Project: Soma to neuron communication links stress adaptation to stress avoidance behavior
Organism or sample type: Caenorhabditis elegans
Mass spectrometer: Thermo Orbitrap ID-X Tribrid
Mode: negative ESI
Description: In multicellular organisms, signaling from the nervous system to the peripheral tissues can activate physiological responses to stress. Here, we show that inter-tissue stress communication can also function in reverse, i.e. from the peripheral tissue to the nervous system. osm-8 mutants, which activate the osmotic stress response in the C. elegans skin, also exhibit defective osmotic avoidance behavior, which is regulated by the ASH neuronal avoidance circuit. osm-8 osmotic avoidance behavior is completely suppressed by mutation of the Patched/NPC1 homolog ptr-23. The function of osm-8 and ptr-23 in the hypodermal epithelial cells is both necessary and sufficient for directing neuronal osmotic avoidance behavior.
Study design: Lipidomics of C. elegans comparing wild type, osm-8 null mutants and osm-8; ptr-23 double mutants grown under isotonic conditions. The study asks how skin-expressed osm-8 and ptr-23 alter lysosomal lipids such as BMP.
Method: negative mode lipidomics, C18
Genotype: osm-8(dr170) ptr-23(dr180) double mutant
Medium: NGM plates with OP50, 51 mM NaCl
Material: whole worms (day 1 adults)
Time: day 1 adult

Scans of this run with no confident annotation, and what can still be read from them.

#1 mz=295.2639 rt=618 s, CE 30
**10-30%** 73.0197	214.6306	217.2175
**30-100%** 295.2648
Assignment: Ion formula probably C19H35O2-. This scan alone may not settle the call. The spectrum may be mixed.

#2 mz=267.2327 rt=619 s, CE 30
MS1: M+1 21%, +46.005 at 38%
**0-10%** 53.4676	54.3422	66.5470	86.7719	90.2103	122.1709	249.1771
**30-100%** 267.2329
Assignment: Ion formula C17H31O2-; adduct and structure open. This scan alone may not settle the call.

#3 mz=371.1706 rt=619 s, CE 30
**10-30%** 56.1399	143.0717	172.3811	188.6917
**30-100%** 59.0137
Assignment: Ion formula C18H27O8-; adduct and structure open. This scan alone may not settle the call. The spectrum may be mixed.
Assigned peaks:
  59.0137 C2H3O2-
  143.0717 C7H11O3-

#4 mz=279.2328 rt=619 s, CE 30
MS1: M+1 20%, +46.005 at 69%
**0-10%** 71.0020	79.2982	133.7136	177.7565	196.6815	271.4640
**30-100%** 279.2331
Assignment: Ion formula C18H31O2-; adduct and structure open. May be an in-source fragment.

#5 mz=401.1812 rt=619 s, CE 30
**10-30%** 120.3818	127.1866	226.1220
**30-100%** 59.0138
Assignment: Ion formula C19H29O9-; adduct and structure open. This scan alone may not settle the call. The spectrum may be mixed.
Assigned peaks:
  59.0138 C2H3O2-

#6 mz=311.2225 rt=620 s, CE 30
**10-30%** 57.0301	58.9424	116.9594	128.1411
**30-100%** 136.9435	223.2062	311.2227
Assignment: Ion formula probably C18H31O4-. The spectrum may be mixed.

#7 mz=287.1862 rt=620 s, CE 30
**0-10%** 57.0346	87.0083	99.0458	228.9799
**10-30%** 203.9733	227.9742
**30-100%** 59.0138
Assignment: Ion formula probably C15H27O5-. Another ion of the same compound would help confirm this. The spectrum may be mixed.
Assigned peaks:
  59.0138 C2H3O2-
  87.0083 C3H3O3-

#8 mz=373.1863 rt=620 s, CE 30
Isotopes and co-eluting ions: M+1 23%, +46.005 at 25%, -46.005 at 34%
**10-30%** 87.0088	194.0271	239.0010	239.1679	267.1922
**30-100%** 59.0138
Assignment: Ion formula probably C18H29O8-.
Assigned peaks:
  59.0138 C2H3O2-
  87.0088 C3H3O3-

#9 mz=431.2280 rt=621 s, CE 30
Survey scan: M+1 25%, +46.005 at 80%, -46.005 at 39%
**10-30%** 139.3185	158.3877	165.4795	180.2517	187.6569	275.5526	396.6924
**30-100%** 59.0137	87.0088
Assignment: Ion formula probably C21H35O9-.
Assigned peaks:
  59.0137 C2H3O2-
  87.0088 C3H3O3-

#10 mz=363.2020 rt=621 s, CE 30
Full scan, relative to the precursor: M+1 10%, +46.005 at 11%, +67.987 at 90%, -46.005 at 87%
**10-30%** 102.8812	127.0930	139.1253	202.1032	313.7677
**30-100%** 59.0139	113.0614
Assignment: Ion formula C17H31O8-; adduct and structure open. This scan alone may not settle the call.
Assigned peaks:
  59.0139 C2H3O2-
  113.0614 C6H9O2-

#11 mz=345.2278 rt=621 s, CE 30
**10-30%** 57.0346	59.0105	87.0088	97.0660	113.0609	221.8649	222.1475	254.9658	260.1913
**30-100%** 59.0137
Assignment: Ion formula C18H33O6-; adduct and structure open. This scan alone may not settle the call. The spectrum may be mixed.
Assigned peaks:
  57.0346 C3H5O-
  59.0137 C2H3O2-
  87.0088 C3H3O3-
  97.0660 C6H9O-
  113.0609 C6H9O2-

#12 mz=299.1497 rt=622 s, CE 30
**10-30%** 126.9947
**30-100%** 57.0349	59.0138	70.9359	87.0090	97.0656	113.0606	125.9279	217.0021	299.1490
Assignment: Ion formula C15H23O6-; adduct and structure open. This scan alone may not settle the call. The spectrum may be mixed.
Assigned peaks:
  57.0349 C3H5O-
  59.0138 C2H3O2-
  87.0090 C3H3O3-
  97.0656 C6H9O-
  113.0606 C6H9O2-
  299.1490 precursor

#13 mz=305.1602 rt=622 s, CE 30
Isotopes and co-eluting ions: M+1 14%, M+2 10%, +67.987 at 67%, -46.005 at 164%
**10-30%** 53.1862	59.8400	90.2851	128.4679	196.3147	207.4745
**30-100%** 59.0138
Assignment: Ion formula C14H25O7-; adduct and structure open. This scan alone may not settle the call.

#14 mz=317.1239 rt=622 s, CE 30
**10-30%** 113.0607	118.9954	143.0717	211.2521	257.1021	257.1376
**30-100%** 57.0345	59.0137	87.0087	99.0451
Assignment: Ion formula probably C14H21O8-. The spectrum may be mixed.
Assigned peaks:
  57.0345 C3H5O-
  59.0137 C2H3O2-
  87.0087 C3H3O3-
  99.0451 C5H7O2-
  113.0607 C6H9O2-
  143.0717 C7H11O3-
  257.1021 C12H17O6- (loss of C2H4O2)

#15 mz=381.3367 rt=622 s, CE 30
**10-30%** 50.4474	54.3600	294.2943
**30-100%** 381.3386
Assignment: Ion formula C24H45O3-; adduct and structure open. This scan alone may not settle the call. The spectrum may be mixed.

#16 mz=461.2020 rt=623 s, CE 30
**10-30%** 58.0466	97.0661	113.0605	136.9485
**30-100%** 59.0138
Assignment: Ion formula probably C21H33O11-. The spectrum may be mixed.
Assigned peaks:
  59.0138 C2H3O2-
  97.0661 C6H9O-
  113.0605 C6H9O2-

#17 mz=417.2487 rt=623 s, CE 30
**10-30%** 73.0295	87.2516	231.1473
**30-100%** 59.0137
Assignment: Ion formula probably C21H37O8-. The spectrum may be mixed.
Assigned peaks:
  59.0137 C2H3O2-
  73.0295 C3H5O2-

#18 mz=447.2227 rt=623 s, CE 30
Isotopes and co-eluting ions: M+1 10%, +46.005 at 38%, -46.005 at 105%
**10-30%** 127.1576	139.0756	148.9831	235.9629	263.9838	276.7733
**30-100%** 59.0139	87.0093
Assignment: Ion formula probably C21H35O10-.
Assigned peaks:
  59.0139 C2H3O2-
  87.0093 C3H3O3-
  139.0756 C8H11O2-

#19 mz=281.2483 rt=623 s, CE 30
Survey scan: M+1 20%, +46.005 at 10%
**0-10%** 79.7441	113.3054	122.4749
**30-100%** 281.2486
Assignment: Ion formula C18H33O2-; adduct and structure open. This scan alone may not settle the call.

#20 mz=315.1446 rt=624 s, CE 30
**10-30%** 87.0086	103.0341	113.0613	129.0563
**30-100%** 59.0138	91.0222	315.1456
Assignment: Ion formula probably C15H23O7-. This scan alone may not settle the call. The spectrum may be mixed.
Assigned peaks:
  59.0138 C2H3O2-
  87.0086 C3H3O3-
  113.0613 C6H9O2-
  129.0563 C6H9O3-
  315.1456 precursor

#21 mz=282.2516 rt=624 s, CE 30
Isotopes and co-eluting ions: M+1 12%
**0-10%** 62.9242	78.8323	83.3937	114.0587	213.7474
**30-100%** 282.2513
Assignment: Ion formula C18H33O2-; adduct and structure open. What was isolated is the M+1 isotope of that ion.

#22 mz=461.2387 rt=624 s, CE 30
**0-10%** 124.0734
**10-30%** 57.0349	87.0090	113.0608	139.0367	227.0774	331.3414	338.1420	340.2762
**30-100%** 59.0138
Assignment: Ion formula probably C22H37O10-. The spectrum may be mixed.
Assigned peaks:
  57.0349 C3H5O-
  59.0138 C2H3O2-
  87.0090 C3H3O3-
  113.0608 C6H9O2-
  227.0774 C7H15O8-

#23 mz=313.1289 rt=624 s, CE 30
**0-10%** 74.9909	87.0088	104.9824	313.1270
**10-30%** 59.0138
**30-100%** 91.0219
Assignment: Ion formula probably C15H21O7-. This scan alone may not settle the call. Much of the strong signal is not assigned to this ion. The spectrum may be mixed.

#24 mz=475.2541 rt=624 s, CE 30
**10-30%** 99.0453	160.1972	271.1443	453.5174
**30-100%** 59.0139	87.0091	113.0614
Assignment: Ion formula probably C23H39O10-. The spectrum may be mixed.
Assigned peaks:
  59.0139 C2H3O2-
  87.0091 C3H3O3-
  99.0453 C5H7O2-
  113.0614 C6H9O2-

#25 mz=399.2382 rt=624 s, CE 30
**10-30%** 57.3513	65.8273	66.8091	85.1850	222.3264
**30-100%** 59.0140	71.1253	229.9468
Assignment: Ion formula probably C21H35O7-. This scan alone may not settle the call. Much of the strong signal is not assigned to this ion. The spectrum may be mixed.

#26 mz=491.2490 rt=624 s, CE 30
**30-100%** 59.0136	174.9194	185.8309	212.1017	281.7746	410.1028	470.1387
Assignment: Ion formula C23H39O11-; adduct and structure open. This scan alone may not settle the call. Much of the strong signal is not assigned to this ion. The spectrum may be mixed.

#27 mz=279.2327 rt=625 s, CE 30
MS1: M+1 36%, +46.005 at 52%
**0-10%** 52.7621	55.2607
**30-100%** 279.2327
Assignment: Ion formula C18H31O2-; adduct and structure open. May be an in-source fragment.

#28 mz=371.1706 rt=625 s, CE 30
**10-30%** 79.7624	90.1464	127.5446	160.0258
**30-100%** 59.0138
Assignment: Ion formula C18H27O8-; adduct and structure open. This scan alone may not settle the call. The spectrum may be mixed.
Assigned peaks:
  59.0138 C2H3O2-

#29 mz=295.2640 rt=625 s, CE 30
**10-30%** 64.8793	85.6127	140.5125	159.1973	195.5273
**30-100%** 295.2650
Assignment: Ion formula probably C19H35O2-. This scan alone may not settle the call. The spectrum may be mixed.

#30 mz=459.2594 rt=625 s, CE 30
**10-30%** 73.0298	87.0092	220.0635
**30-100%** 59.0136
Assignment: Ion formula probably C23H39O9-. The spectrum may be mixed.
Assigned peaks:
  59.0136 C2H3O2-
  73.0298 C3H5O2-
  87.0092 C3H3O3-

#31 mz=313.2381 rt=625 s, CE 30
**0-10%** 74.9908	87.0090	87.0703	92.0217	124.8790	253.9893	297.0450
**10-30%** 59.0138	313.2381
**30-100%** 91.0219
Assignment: Ion formula C18H33O4-; adduct and structure open. This scan alone may not settle the call. Much of the strong signal is not assigned to this ion. The spectrum may be mixed.

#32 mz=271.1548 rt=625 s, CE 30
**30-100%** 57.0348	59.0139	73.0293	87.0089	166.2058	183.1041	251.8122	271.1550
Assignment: Ion formula probably C14H23O5-. The spectrum may be mixed.
Assigned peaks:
  57.0348 C3H5O-
  59.0139 C2H3O2-
  73.0293 C3H5O2-
  87.0089 C3H3O3-
  271.1550 precursor

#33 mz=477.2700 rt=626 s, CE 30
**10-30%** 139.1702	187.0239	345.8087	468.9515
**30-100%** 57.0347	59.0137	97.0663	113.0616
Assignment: Ion formula probably C23H41O10-. Another ion of the same compound would help confirm this. The spectrum may be mixed.
Assigned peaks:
  57.0347 C3H5O-
  59.0137 C2H3O2-
  97.0663 C6H9O-
  113.0616 C6H9O2-
  187.0239 C7H7O6-

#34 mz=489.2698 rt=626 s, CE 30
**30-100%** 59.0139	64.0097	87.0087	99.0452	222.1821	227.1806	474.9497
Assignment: Ion formula probably C24H41O10-. Another ion of the same compound would help confirm this. The spectrum may be mixed.
Assigned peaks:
  59.0139 C2H3O2-
  87.0087 C3H3O3-
  99.0452 C5H7O2-
  227.1806 C17H23-
